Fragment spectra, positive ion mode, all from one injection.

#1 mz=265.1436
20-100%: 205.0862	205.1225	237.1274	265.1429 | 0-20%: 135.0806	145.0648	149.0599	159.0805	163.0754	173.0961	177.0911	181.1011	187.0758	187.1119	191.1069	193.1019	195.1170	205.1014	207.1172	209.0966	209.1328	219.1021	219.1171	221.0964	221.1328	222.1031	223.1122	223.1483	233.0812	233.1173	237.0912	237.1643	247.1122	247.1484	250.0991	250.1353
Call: Ion formula probably C15H21O4+. RT = 9.8 min

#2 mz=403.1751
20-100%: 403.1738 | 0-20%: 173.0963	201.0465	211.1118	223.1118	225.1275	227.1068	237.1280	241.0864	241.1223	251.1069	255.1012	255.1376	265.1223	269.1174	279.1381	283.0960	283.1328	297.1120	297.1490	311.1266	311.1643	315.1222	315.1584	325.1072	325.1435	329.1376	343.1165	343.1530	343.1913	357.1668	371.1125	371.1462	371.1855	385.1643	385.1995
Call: The ion is C22H27O7+. RT = 9.8 min.
Fragment ions: 403.1738: precursor; 325.1435: C20H21O4+ loss of C2H6O3; 325.1072: C19H17O5+ loss of C3H10O2; 311.1643: C20H23O3+ loss of C2H4O4; 297.1490: C19H21O3+; 297.1120: C18H17O4+; 283.1328: C18H19O3+; 279.1381: C19H19O2+; 269.1174: C17H17O3+; 265.1223: C18H17O2+; 255.1376: C17H19O2+; 255.1012: C16H15O3+; 251.1069: C17H15O2+; 241.1223: C16H17O2+; 241.0864: C15H13O3+; 237.1280: C17H17O+; 227.1068: C15H15O2+; 225.1275: C16H17O+; 223.1118: C16H15O+; 211.1118: C15H15O+; 173.0963: C12H13O+
Possible structures for C22H26O7 [M+H]+ (probability): 0.05 C=C(C)C1CC(=O)C2(C(=O)OC)C(OC)C(=O)C3=C(C)CC4OC(=O)C(C34)C2C1; 0.04 COC(=O)C1=CCCC2C1C(C(=O)OC)CC(C)C21CC(c2ccoc2)OC1=O; 0.03 COC(=O)C1=CCCC2C1(C(=O)OC)CCC(C)C21CC(c2ccco2)OC1=O; 0.03 COC(=O)C1=CCCC2C1(C(=O)OC)CCC(C)C21CC(c2ccoc2)OC1=O; 0.85 other

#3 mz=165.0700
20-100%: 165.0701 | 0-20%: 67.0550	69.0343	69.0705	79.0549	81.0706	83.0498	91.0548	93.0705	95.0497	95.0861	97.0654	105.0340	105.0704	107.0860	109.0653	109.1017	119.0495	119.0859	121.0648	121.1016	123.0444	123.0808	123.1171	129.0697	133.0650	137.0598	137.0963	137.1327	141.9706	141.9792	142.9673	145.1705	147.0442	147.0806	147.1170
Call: Fragments with one fitting formula: 91.0548 C7H7+, 69.0705 C5H9+. Formula: undetermined. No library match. RT = 9.7 min

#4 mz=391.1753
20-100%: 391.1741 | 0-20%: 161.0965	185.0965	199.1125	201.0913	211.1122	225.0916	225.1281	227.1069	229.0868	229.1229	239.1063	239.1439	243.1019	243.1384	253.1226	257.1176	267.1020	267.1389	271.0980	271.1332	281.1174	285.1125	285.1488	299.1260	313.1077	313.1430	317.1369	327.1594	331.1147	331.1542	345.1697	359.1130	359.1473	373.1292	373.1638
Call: Likely formula C21H26O7 ([M+H]+, ion C21H27O7+). RT = 9.7 min.
Fragment ions: 391.1741: precursor; 345.1697: C20H25O5+ loss of CH2O2; 331.1542: C19H23O5+ loss of C2H4O2; 327.1594: C20H23O4+ loss of CH2O2 + H2O; 313.1077: C18H17O5+ loss of C3H10O2; 285.1488: C18H21O3+; 285.1125: C17H17O4+; 281.1174: C18H17O3+; 271.1332: C17H19O3+; 271.0980: C16H15O4+; 267.1389: C18H19O2+; 257.1176: C16H17O3+; 253.1226: C17H17O2+; 243.1384: C16H19O2+; 243.1019: C15H15O3+; 239.1439: C17H19O+; 239.1063: C16H15O2+; 229.1229: C15H17O2+; 229.0868: C14H13O3+; 227.1069: C15H15O2+; 225.1281: C16H17O+; 225.0916: C15H13O2+; 211.1122: C15H15O+; 201.0913: C13H13O2+; 199.1125: C14H15O+; 185.0965: C13H13O+; 161.0965: C11H13O+

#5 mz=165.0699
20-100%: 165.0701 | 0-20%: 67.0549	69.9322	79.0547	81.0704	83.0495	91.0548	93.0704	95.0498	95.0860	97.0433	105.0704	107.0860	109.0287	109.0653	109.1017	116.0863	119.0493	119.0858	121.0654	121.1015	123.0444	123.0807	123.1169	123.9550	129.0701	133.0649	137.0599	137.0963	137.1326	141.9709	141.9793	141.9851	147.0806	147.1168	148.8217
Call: Ion formula probably C13H9+. Possibly formed in the source. RT = 9.8 min

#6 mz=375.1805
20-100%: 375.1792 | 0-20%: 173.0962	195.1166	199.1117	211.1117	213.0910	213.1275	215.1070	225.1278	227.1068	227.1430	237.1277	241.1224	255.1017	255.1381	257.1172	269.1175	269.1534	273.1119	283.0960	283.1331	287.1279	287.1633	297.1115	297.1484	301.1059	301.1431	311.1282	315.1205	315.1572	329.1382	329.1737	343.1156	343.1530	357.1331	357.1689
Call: Likely formula C21H26O6 ([M+H]+, ion C21H27O6+). RT = 9.8 min.
Fragment ions: 375.1792: precursor; 329.1382: C19H21O5+ loss of C2H6O; 311.1282: C19H19O4+ loss of C2H8O2; 297.1484: C19H21O3+ loss of C2H6O3; 287.1279: C17H19O4+ loss of C4H8O2; 283.1331: C18H19O3+ loss of C3H8O3; 273.1119: C16H17O4+; 269.1534: C18H21O2+; 269.1175: C17H17O3+; 257.1172: C16H17O3+; 255.1381: C17H19O2+; 255.1017: C16H15O3+; 241.1224: C16H17O2+; 237.1277: C17H17O+; 227.1430: C16H19O+; 227.1068: C15H15O2+; 225.1278: C16H17O+; 215.1070: C14H15O2+; 213.1275: C15H17O+; 213.0910: C14H13O2+; 211.1117: C15H15O+; 199.1117: C14H15O+; 195.1166: C15H15+; 173.0962: C12H13O+

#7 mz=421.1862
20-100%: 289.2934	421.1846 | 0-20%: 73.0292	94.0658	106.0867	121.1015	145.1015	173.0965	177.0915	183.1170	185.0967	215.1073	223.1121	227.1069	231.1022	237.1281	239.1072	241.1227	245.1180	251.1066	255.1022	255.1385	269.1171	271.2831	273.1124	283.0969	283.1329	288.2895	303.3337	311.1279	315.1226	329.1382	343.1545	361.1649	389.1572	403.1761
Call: Ion formula probably C22H29O8+. A better scan would help confirm this. RT = 9.8 min

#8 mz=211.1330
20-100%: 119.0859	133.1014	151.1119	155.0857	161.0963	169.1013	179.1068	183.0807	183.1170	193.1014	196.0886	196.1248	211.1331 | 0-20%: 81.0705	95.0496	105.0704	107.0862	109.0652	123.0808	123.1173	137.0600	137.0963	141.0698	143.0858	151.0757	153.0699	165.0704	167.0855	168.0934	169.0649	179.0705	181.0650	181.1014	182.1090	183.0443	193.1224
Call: Likely formula C12H18O3 ([M+H]+, ion C12H19O3+). A better scan would help confirm this. RT = 9.8 min.
Fragment ions: 211.1331: precursor; 193.1224: C12H17O2+ loss of H2O; 179.1068: C11H15O2+ loss of CH4O; 161.0963: C11H13O+ loss of CH6O2; 151.1119: C10H15O+ loss of C2H4O2; 151.0757: C9H11O2+ loss of C3H8O; 143.0858: C11H11+ loss of CH8O3; 141.0698: C11H9+ loss of CH10O3; 137.0963: C9H13O+ loss of C3H6O2; 137.0600: C8H9O2+ loss of C4H10O; 133.1014: C10H13+ loss of C2H6O3; 123.1173: C9H15+ loss of C3H4O3; 123.0808: C8H11O+ loss of C4H8O2; 119.0859: C9H11+ loss of C3H8O3; 109.0652: C7H9O+; 107.0862: C8H11+; 105.0704: C8H9+; 95.0496: C6H7O+; 81.0705: C6H9+

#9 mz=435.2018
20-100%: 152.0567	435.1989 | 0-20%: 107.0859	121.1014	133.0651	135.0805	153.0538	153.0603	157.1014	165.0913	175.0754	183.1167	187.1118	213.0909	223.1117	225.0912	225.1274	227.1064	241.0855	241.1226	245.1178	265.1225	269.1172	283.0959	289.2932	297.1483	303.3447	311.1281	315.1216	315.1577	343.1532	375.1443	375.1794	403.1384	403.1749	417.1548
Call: Fragments with one fitting formula: 157.1014 C12H13+, 135.0805 C9H11O+, 121.1014 C9H13+, 107.0859 C8H11+. Formula: undetermined. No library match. RT = 9.9 min

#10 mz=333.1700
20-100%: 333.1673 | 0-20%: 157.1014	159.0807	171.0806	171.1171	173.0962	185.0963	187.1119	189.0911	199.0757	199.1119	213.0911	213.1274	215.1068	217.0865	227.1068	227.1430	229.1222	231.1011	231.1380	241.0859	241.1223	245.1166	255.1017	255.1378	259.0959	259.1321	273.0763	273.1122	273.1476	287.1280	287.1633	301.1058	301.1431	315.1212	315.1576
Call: Losses from the precursor: C2H6O to 287.1280, C6H10O4 to 187.1119, C6H10O5 to 171.1171. Fragments with one fitting formula: 173.0962 C12H13O+, 171.1171 C13H15+, 171.0806 C12H11O+, 157.1014 C12H13+. Formula: undetermined. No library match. RT = 9.7 min

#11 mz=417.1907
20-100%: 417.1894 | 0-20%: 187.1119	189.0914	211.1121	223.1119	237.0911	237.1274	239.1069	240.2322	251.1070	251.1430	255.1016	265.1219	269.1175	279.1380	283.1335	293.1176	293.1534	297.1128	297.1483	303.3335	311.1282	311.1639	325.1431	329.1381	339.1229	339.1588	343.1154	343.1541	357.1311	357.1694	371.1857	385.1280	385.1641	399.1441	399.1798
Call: Likely formula C23H28O7 ([M+H]+, ion C23H29O7+). RT = 9.8 min.
Fragment ions: 417.1894: precursor; 371.1857: C22H27O5+ loss of CH2O2; 357.1694: C21H25O5+ loss of C2H4O2; 343.1541: C20H23O5+ loss of C3H6O2; 339.1229: C20H19O5+ loss of C3H10O2; 311.1639: C20H23O3+; 311.1282: C19H19O4+; 297.1483: C19H21O3+; 297.1128: C18H17O4+; 293.1534: C20H21O2+; 283.1335: C18H19O3+; 279.1380: C19H19O2+; 269.1175: C17H17O3+; 255.1016: C16H15O3+; 251.1430: C18H19O+; 251.1070: C17H15O2+; 239.1069: C16H15O2+; 237.1274: C17H17O+; 237.0911: C16H13O2+; 223.1119: C16H15O+; 211.1121: C15H15O+; 189.0914: C12H13O2+; 187.1119: C13H15O+

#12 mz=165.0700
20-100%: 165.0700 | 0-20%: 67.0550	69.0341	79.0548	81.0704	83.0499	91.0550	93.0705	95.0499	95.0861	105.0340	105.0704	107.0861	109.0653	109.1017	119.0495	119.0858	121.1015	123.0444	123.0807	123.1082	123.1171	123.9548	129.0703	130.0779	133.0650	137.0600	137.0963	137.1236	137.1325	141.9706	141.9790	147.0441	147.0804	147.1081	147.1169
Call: Formula: undetermined. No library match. RT = 9.6 min

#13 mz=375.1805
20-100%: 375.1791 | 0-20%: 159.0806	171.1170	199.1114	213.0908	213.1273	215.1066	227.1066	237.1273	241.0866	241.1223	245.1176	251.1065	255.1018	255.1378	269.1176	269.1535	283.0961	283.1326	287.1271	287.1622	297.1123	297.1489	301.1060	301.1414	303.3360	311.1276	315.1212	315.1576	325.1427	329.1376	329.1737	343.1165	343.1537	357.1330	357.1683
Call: Likely formula C21H26O6 ([M+H]+, ion C21H27O6+). RT = 9.7 min.
Fragment ions: 375.1791: precursor; 311.1276: C19H19O4+ loss of C2H8O2; 297.1489: C19H21O3+ loss of C2H6O3; 297.1123: C18H17O4+ loss of C3H10O2; 283.1326: C18H19O3+ loss of C3H8O3; 269.1535: C18H21O2+; 269.1176: C17H17O3+; 255.1378: C17H19O2+; 255.1018: C16H15O3+; 245.1176: C15H17O3+; 241.1223: C16H17O2+; 241.0866: C15H13O3+; 237.1273: C17H17O+; 227.1066: C15H15O2+; 215.1066: C14H15O2+; 213.1273: C15H17O+; 213.0908: C14H13O2+; 199.1114: C14H15O+; 171.1170: C13H15+; 159.0806: C11H11O+

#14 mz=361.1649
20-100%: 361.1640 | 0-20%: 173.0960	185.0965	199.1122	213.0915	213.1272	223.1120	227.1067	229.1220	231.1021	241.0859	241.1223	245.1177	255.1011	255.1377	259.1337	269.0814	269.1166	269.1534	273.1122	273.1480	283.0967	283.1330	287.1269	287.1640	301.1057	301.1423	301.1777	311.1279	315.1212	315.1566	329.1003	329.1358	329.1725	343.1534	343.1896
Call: Likely formula C20H24O6 ([M+H]+, ion C20H25O6+). RT = 9.8 min.
Fragment ions: 361.1640: precursor; 311.1279: C19H19O4+ loss of CH6O2; 287.1640: C18H23O3+ loss of C2H2O3; 283.1330: C18H19O3+ loss of C2H6O3; 283.0967: C17H15O4+ loss of C3H10O2; 273.1122: C16H17O4+ loss of C4H8O2; 269.1534: C18H21O2+ loss of C2H4O4; 259.1337: C16H19O3+; 255.1377: C17H19O2+; 245.1177: C15H17O3+; 241.1223: C16H17O2+; 241.0859: C15H13O3+; 231.1021: C14H15O3+; 229.1220: C15H17O2+; 227.1067: C15H15O2+; 223.1120: C16H15O+; 213.1272: C15H17O+; 213.0915: C14H13O2+; 199.1122: C14H15O+; 185.0965: C13H13O+; 173.0960: C12H13O+

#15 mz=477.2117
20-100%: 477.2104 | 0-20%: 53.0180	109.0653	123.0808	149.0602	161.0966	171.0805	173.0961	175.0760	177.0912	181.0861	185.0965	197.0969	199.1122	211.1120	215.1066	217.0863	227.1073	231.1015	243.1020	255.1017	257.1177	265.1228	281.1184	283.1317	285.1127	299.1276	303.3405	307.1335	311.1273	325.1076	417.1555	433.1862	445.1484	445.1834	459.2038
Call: Ion formula probably C25H33O9+. RT = 9.8 min.
Fragment ions: 477.2104: precursor; 459.2038: C25H31O8+ loss of H2O; 433.1862: C23H29O8+ loss of C2H4O; 417.1555: C22H25O8+ loss of C3H8O; 299.1276: C18H19O4+; 285.1127: C17H17O4+; 281.1184: C18H17O3+; 265.1228: C18H17O2+; 257.1177: C16H17O3+; 255.1017: C16H15O3+; 243.1020: C15H15O3+; 231.1015: C14H15O3+; 227.1073: C15H15O2+; 217.0863: C13H13O3+; 215.1066: C14H15O2+; 211.1120: C15H15O+; 199.1122: C14H15O+; 197.0969: C14H13O+; 185.0965: C13H13O+; 181.0861: C10H13O3+; 177.0912: C11H13O2+; 175.0760: C11H11O2+; 173.0961: C12H13O+; 171.0805: C12H11O+; 161.0966: C11H13O+; 149.0602: C9H9O2+; 123.0808: C8H11O+; 109.0653: C7H9O+

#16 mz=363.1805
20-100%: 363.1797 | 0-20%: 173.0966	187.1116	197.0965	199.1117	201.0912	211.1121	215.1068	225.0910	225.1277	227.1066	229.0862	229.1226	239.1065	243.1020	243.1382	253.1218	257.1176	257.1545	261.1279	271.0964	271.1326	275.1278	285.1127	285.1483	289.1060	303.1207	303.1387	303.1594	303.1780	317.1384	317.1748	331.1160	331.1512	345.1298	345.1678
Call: Likely formula C20H26O6 ([M+H]+, ion C20H27O6+). RT = 9.6 min.
Fragment ions: 363.1797: precursor; 317.1748: C19H25O4+ loss of CH2O2; 317.1384: C18H21O5+ loss of C2H6O; 303.1594: C18H23O4+ loss of C2H4O2; 285.1483: C18H21O3+ loss of C2H6O3; 285.1127: C17H17O4+ loss of C3H10O2; 275.1278: C16H19O4+ loss of C4H8O2; 271.1326: C17H19O3+ loss of C3H8O3; 261.1279: C19H17O+; 257.1545: C17H21O2+; 257.1176: C16H17O3+; 243.1382: C16H19O2+; 243.1020: C15H15O3+; 229.1226: C15H17O2+; 229.0862: C14H13O3+; 227.1066: C15H15O2+; 225.1277: C16H17O+; 215.1068: C14H15O2+; 211.1121: C15H15O+; 201.0912: C13H13O2+; 199.1117: C14H15O+; 197.0965: C14H13O+; 187.1116: C13H15O+; 173.0966: C12H13O+

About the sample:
Listed for the study as a whole: Synechococcus, environmental samples
Acquired on: Orbitrap QExactive HF
Preparation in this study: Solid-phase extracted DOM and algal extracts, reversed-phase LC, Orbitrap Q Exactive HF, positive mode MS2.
Material: mixture of algal extract and marine DOM
Project: DOM Interlab-LCMS 2021 - lab15
Tags: DOM, Interlab Study
